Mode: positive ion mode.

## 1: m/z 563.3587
intense (above 40% of base peak):
563.3591 [C32H51O8+ (precursor)]
moderate (10-40%):
125.0963 447.2760 [C26H39O6+ loss of C6H12O2]
faint (below 10%):
107.0860 [C8H11+] 83.0496 [C5H7O+] 93.0705 [C7H9+] 403.2495 [C24H35O5+ loss of C8H16O3] 545.3448 81.0704 [C6H9+] 149.0967 [C10H13O+] 95.0859 [C7H11+] 363.2196 133.1015 [C10H13+] 105.0705 [C8H9+] 421.2614 109.1018 [C8H13+] 147.1180 [C11H15+] 99.0446 [C5H7O2+] 95.0498 [C6H7O+] 505.3183 [C29H45O7+ loss of C3H6O] 121.1020 145.1022 [C11H13+] 85.0653 [C5H9O+] 123.0810 109.0654 [C7H9O+] 119.0862 [C9H11+] 151.1129 [C10H15O+] 193.1220 [C12H17O2+]
Annotation: Best ion formula, uncertain: C32H51O8+. A better scan would help confirm this. Estimated probability 0.78. Eluted at 5.1 min.

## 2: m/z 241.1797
intense (above 40% of base peak):
81.0702 [C6H9+ loss of C8H16O3] 93.0701 [C7H9+ loss of C7H16O3] 149.1327 [C11H17+ loss of C3H8O3] 159.1172 [C12H15+ loss of C2H10O3] 107.0856 [C8H11+ loss of C6H14O3]
moderate (10-40%):
79.0546 [C6H7+ loss of C8H18O3] 95.0858 [C7H11+ loss of C7H14O3] 200.2378 135.1169 [C10H15+ loss of C4H10O3] 83.0858 [C6H11+ loss of C8H14O3] 133.1015 121.1018 195.1388 [C12H19O2+ loss of C2H6O] 91.0542 [C7H7+ loss of C7H18O3] 185.1328 131.0856 [C10H11+ loss of C4H14O3] 177.1278 [C12H17O+ loss of C2H8O2] 111.0805 [C7H11O+ loss of C7H14O2] 117.0700 [C9H9+ loss of C5H16O3] 97.0648 [C6H9O+ loss of C8H16O2] 157.1016 [C12H13+ loss of C2H12O3] 199.1482 99.0442 [C5H7O2+ loss of C9H18O] 85.0651 [C5H9O+ loss of C9H16O2] 171.1172 [C13H15+ loss of CH10O3] 105.0701 [C8H9+ loss of C6H16O3] 109.1012 [C8H13+ loss of C6H12O3] 99.0808 [C6H11O+ loss of C8H14O2]
Annotation: Tentatively the lipid FA 12:2;O ethyl ester (C14H24O3, [M+H]+). Estimated probability 0.58. Eluted at 5.1 min.

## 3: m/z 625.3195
intense (above 40% of base peak):
625.3199 [C30H50NaO12+ (precursor)]
moderate (10-40%):
437.2152 [C21H34NaO8+ loss of C9H16O4] 211.0946 [C9H16NaO4+] 227.1281 [C12H19O4+]
faint (below 10%):
125.0964 97.1016 [C7H13+] 189.1127 [C9H17O4+] 107.0858 [C8H11+] 83.0857 [C6H11+] 415.2329 [C21H35O8+] 121.1011 81.0701 [C6H9+] 109.1012 [C8H13+] 193.0842 [C9H14NaO3+] 249.1099 [C12H18NaO4+] 95.0857 [C7H11+] 93.0700 [C7H9+] 171.1022 [C9H15O3+] 451.2318 423.2007 105.0698 109.0648 135.0809 119.0858 133.1014 111.0801 163.1130 97.0648
Annotation: Best ion formula, uncertain: C30H50NaO12+. Eluted at 5.2 min.

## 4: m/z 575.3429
intense (above 40% of base peak):
125.0963 189.1124 [C9H17O4+] 97.1014 [C7H13+] 227.1282 [C12H19O4+]
moderate (10-40%):
387.2384 [C20H35O7+ loss of C9H16O4] 369.2279 [C20H33O6+] 107.0857 [C8H11+] 539.3215 [C29H47O9+ loss of 2 H2O] 415.2333 [C21H35O8+ loss of C8H16O3] 83.0858 [C6H11+] 171.1020 [C9H15O3+] 153.0913 [C9H13O2+] 245.1387 [C12H21O5+] 557.3333 [C29H49O10+ loss of H2O] 79.0545 [C6H7+] 397.2232 [C21H33O7+ loss of C8H18O4]
faint (below 10%):
143.1069 [C8H15O2+] 135.0808 81.0702 [C6H9+] 93.0700 [C7H9+] 109.1015 [C8H13+] 111.0806 277.1802 83.0495 295.1914 199.1330 95.0857 259.1712
Annotation: Best ion formula, uncertain: C29H51O11+. Eluted at 5.1 min.

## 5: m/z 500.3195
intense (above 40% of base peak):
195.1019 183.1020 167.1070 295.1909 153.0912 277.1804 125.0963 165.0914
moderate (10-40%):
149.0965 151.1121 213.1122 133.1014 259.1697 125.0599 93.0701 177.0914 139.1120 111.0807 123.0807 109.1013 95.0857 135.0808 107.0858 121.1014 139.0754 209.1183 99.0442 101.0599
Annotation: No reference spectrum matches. No formula scored well. By mass alone: 151.1121 C10H15O+, 149.0965 C10H13O+, 139.1120 C9H15O+, 133.1014 C10H13+, 125.0599 C7H9O2+, 111.0807 C7H11O+, 109.1013 C8H13+, 107.0858 C8H11+, 101.0599 C5H9O2+, 99.0442 C5H7O2+, 95.0857 C7H11+, 93.0701 C7H9+. Eluted at 5.1 min.

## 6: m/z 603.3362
intense (above 40% of base peak):
125.0964 227.1283 [C12H19O4+] 189.1125 [C9H17O4+] 97.1014 [C7H13+] 415.2340 [C21H35O8+ loss of C9H16O4] 397.2233 [C21H33O7+]
moderate (10-40%):
153.0915 [C9H13O2+] 107.0858 [C8H11+] 83.0858 [C6H11+] 171.1024 [C9H15O3+] 567.3132 135.0807 81.0701 [C6H9+] 549.3066 [C30H45O9+ loss of 3 H2O] 245.1381 [C12H21O5+] 93.0701 [C7H9+] 379.2100 79.0546 [C6H7+] 585.3150 109.1015 [C8H13+]
faint (below 10%):
111.0807 [C7H11O+] 121.1017 143.1072 [C8H15O2+] 95.0855 [C7H11+] 305.1757 [C18H25O4+] 119.0859 [C9H11+] 83.0497 [C5H7O+] 123.0805
Annotation: Best ion formula, uncertain: C30H51O12+. Eluted at 5.2 min.

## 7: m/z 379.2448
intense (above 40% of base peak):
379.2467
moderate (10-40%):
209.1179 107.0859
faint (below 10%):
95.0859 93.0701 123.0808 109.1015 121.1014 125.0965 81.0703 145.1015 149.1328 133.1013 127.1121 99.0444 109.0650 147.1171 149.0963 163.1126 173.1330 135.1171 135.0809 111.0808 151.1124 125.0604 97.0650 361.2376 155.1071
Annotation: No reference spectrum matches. No formula scored well. By mass alone: 173.1330 C13H17+, 163.1126 C11H15O+, 155.1071 C9H15O2+, 151.1124 C10H15O+, 149.1328 C11H17+, 149.0963 C10H13O+, 147.1171 C11H15+, 145.1015 C11H13+, 135.1171 C10H15+, 133.1013 C10H13+, 127.1121 C8H15O+, 125.0604 C7H9O2+, 111.0808 C7H11O+, 109.1015 C8H13+, 109.0650 C7H9O+, 107.0859 C8H11+, 99.0444 C5H7O2+, 97.0650 C6H9O+, 95.0859 C7H11+, 93.0701 C7H9+, 81.0703 C6H9+. Eluted at 5.3 min.

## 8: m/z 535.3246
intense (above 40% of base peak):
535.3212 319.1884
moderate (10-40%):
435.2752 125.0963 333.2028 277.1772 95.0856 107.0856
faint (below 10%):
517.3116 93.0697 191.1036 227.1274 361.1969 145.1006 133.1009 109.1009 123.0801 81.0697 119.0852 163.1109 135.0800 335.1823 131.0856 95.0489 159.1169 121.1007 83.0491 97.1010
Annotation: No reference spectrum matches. No formula scored well. By mass alone: 159.1169 C12H15+, 133.1009 C10H13+, 131.0856 C10H11+, 119.0852 C9H11+, 109.1009 C8H13+, 107.0856 C8H11+, 97.1010 C7H13+, 95.0856 C7H11+, 95.0489 C6H7O+, 93.0697 C7H9+, 83.0491 C5H7O+, 81.0697 C6H9+. Eluted at 5.1 min.

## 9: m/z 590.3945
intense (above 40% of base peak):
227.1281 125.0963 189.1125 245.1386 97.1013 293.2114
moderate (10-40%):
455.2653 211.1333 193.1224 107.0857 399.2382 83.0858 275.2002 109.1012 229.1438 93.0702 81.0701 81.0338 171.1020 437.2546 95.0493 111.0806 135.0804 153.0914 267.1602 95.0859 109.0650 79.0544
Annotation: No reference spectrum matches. Ranked ion formulas (unconfirmed): C34H53N3NaO4+, score 0.08. By mass alone: 171.1020 C9H15O3+, 153.0914 C9H13O2+, 111.0806 C7H11O+, 109.1012 C8H13+, 109.0650 C7H9O+, 107.0857 C8H11+, 97.1013 C7H13+, 95.0859 C7H11+, 95.0493 C6H7O+, 93.0702 C7H9+, 83.0858 C6H11+, 81.0701 C6H9+, 81.0338 C5H5O+, 79.0544 C6H7+. Eluted at 5.1 min.

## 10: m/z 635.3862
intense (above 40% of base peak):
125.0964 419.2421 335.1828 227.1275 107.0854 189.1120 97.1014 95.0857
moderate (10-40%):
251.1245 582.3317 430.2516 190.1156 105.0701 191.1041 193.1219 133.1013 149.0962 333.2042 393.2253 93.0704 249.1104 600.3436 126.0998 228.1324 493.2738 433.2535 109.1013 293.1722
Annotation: Best ion formula, uncertain: C31H56NO12+. The selected precursor is its M+1 isotope peak. Eluted at 5.2 min.

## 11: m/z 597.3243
intense (above 40% of base peak):
597.3245 [C29H50NaO11+ (precursor)]
moderate (10-40%):
409.2202 [C20H34NaO7+ loss of C9H16O4] 211.0944 [C9H16NaO4+] 125.0963
faint (below 10%):
227.1280 [C12H19O4+] 437.2147 [C21H34NaO8+ loss of C8H16O3] 97.1013 [C7H13+] 189.1124 [C9H17O4+] 183.0995 [C8H16NaO3+] 107.0859 [C8H11+] 249.1106 [C12H18NaO4+] 83.0859 [C6H11+] 79.0546 [C6H7+] 387.2387 [C20H35O7+] 81.0700 [C6H9+] 93.0699 [C7H9+] 135.0802 143.1066 [C8H15O2+] 153.0909 171.1019 109.0647 167.0696 193.0836 95.0856 119.0859 83.0493 105.0695 121.1011
Annotation: Best ion formula, uncertain: C29H50NaO11+. Eluted at 5.1 min.

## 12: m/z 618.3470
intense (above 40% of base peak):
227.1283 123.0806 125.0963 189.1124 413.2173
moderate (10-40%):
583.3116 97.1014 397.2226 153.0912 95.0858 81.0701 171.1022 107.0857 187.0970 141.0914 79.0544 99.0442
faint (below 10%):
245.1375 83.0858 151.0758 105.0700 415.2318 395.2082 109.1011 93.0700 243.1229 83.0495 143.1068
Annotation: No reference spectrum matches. No formula scored well. By mass alone: 171.1022 C9H15O3+, 151.0758 C9H11O2+, 143.1068 C8H15O2+, 141.0914 C8H13O2+, 109.1011 C8H13+, 107.0857 C8H11+, 105.0700 C8H9+, 99.0442 C5H7O2+, 97.1014 C7H13+, 95.0858 C7H11+, 93.0700 C7H9+, 83.0858 C6H11+, 83.0495 C5H7O+, 81.0701 C6H9+, 79.0544 C6H7+. Eluted at 5.1 min.

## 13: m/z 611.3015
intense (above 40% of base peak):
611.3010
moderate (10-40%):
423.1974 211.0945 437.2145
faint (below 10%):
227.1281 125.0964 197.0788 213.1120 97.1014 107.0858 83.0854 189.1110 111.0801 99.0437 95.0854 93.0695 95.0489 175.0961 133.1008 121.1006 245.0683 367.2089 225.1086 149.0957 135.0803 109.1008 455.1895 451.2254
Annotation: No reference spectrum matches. No formula scored well. By mass alone: 107.0858 C8H11+, 97.1014 C7H13+, 95.0854 C7H11+, 95.0489 C6H7O+, 93.0695 C7H9+, 83.0854 C6H11+. Eluted at 5.1 min.

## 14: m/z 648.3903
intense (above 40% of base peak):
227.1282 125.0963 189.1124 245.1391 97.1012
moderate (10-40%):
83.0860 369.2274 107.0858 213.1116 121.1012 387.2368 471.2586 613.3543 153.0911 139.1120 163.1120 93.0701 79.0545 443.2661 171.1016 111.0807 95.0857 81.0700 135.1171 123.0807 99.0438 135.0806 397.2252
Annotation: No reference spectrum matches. No formula scored well. Precursor loses H2O + NH3 to 613.3543. By mass alone: 171.1016 C9H15O3+, 163.1120 C11H15O+, 139.1120 C9H15O+, 135.1171 C10H15+, 111.0807 C7H11O+, 107.0858 C8H11+, 99.0438 C5H7O2+, 97.1012 C7H13+, 95.0857 C7H11+, 93.0701 C7H9+, 83.0860 C6H11+, 81.0700 C6H9+, 79.0545 C6H7+. Eluted at 5.1 min.

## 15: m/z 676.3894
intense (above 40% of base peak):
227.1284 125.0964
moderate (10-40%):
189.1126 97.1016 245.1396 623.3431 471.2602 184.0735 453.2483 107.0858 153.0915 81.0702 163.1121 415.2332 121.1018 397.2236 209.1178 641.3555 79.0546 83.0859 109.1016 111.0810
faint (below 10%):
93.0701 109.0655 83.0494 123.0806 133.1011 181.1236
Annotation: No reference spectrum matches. Ranked ion formulas (unconfirmed): C33H58NO13+, score 0.18. By mass alone: 163.1121 C11H15O+, 153.0915 C9H13O2+, 133.1011 C10H13+, 111.0810 C7H11O+, 109.1016 C8H13+, 109.0655 C7H9O+, 107.0858 C8H11+, 97.1016 C7H13+, 93.0701 C7H9+, 83.0859 C6H11+, 83.0494 C5H7O+, 81.0702 C6H9+, 79.0546 C6H7+. Eluted at 5.2 min.

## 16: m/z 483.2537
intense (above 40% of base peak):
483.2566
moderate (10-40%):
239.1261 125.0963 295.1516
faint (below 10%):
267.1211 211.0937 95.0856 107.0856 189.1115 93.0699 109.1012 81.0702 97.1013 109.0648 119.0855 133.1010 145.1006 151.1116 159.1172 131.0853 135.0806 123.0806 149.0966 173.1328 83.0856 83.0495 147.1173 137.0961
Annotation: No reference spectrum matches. No formula scored well. By mass alone: 173.1328 C13H17+, 159.1172 C12H15+, 151.1116 C10H15O+, 149.0966 C10H13O+, 147.1173 C11H15+, 137.0961 C9H13O+, 133.1010 C10H13+, 131.0853 C10H11+, 119.0855 C9H11+, 109.1012 C8H13+, 109.0648 C7H9O+, 107.0856 C8H11+, 97.1013 C7H13+, 95.0856 C7H11+, 93.0699 C7H9+, 83.0856 C6H11+, 83.0495 C5H7O+, 81.0702 C6H9+. Eluted at 5.2 min.

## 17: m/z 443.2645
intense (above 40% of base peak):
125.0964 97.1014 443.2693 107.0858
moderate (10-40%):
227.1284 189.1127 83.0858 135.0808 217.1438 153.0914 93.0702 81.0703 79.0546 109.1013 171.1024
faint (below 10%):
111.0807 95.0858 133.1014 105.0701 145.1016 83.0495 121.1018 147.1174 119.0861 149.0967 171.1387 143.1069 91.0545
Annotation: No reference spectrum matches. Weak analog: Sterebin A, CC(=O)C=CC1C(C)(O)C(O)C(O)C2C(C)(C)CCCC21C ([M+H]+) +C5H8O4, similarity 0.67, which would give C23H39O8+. Ranked ion formulas (unconfirmed): C23H39O8+, score 0.84. Assuming C23H39O8+: fragment formulas: 227.1284 C12H19O4+, 217.1438 C11H21O4+, 189.1127 C9H17O4+, 171.1387 C10H19O2+, 171.1024 C9H15O3+, 153.0914 C9H13O2+, 149.0967 C10H13O+, 147.1174 C11H15+, 145.1016 C11H13+, 143.1069 C8H15O2+, 133.1014 C10H13+, 119.0861 C9H11+, 111.0807 C7H11O+, 109.1013 C8H13+, 107.0858 C8H11+, 105.0701 C8H9+, 97.1014 C7H13+, 95.0858 C7H11+, 93.0702 C7H9+, 91.0545 C7H7+, 83.0858 C6H11+, 83.0495 C5H7O+, 81.0703 C6H9+, 79.0546 C6H7+. Eluted at 5.2 min.

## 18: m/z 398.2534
intense (above 40% of base peak):
119.0859 [C9H11+] 133.1015 [C10H13+] 99.0443 [C5H7O2+] 120.0892 97.1016 [C7H13+]
moderate (10-40%):
125.0963 193.1221 [C12H17O2+] 175.1120 [C12H15O+] 126.0997 189.1123 [C9H17O4+] 105.0701 [C8H9+] 107.0858 [C8H11+] 147.1171 [C11H15+] 190.1165 135.0806 98.1049 93.0700 [C7H9+] 157.1012 [C12H13+] 153.0910 [C9H13O2+] 83.0859 [C6H11+] 79.0548 [C6H7+]
faint (below 10%):
81.0703 [C6H9+] 91.0546 [C7H7+] 83.0495 [C5H7O+] 133.0655 [C9H9O+] 119.0496 [C8H7O+] 95.0861 [C7H11+] 108.0893
Annotation: Best ion formula, uncertain: C21H36NO6+. Estimated probability 0.63. Eluted at 5.2 min.

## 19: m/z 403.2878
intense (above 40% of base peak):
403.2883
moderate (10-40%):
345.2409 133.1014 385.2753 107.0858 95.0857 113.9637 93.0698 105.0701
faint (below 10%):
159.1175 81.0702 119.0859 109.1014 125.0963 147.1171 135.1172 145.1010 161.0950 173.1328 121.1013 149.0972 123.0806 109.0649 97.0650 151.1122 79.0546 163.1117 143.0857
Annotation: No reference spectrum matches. No formula scored well. By mass alone: 173.1328 C13H17+, 163.1117 C11H15O+, 159.1175 C12H15+, 151.1122 C10H15O+, 147.1171 C11H15+, 145.1010 C11H13+, 143.0857 C11H11+, 135.1172 C10H15+, 133.1014 C10H13+, 119.0859 C9H11+, 109.1014 C8H13+, 109.0649 C7H9O+, 107.0858 C8H11+, 105.0701 C8H9+, 97.0650 C6H9O+, 95.0857 C7H11+, 93.0698 C7H9+, 81.0702 C6H9+, 79.0546 C6H7+. Eluted at 5.3 min.

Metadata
Source given for the study: Homo sapiens
Mass spectrometer: Q Exactive
This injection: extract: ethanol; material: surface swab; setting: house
Project: Homechem LCMS data
Keywords: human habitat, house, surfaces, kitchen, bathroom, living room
